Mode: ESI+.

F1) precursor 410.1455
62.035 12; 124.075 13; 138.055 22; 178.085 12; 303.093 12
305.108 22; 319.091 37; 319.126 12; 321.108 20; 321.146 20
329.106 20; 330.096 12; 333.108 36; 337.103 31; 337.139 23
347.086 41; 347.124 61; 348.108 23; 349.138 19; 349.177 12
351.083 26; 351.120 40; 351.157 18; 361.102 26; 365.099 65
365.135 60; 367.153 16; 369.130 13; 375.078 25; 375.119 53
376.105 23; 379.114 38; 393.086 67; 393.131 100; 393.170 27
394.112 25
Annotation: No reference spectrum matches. Formula: undetermined. Low-mass fragments fit 138.055 C7H8NO2+, 124.075 C7H10NO+. tR 55 s.

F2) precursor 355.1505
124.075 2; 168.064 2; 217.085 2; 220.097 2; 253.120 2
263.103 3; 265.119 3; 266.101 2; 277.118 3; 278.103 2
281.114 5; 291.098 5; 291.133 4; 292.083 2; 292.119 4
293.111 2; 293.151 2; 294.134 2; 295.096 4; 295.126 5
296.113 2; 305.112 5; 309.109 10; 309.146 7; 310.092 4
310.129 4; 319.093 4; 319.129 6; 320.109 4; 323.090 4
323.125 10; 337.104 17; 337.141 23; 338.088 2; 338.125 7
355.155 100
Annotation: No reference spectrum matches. Formula: undetermined. Losses from the precursor: 2 H2O to 319.129, CH3NO to 310.129, CH2O2 to 309.146, C2H6O to 309.109. Low-mass fragments fit 124.075 C7H10NO+. tR 126 s.

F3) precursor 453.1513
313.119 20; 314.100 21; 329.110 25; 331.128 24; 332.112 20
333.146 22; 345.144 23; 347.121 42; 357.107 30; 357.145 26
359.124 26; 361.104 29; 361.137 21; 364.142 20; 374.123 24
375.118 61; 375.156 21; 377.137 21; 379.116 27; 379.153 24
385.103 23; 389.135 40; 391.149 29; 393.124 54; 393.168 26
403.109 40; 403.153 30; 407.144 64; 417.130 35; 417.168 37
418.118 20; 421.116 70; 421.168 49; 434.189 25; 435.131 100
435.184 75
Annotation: Best ion formula, uncertain: C23H26NaO8+. tR 166 s.

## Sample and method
Source given for the study: environmental samples
Acquired on: Q Exactive
Setting: Station M, Pacific, deep water (>500 m)
Material: deep seawater dissolved organic matter
Title: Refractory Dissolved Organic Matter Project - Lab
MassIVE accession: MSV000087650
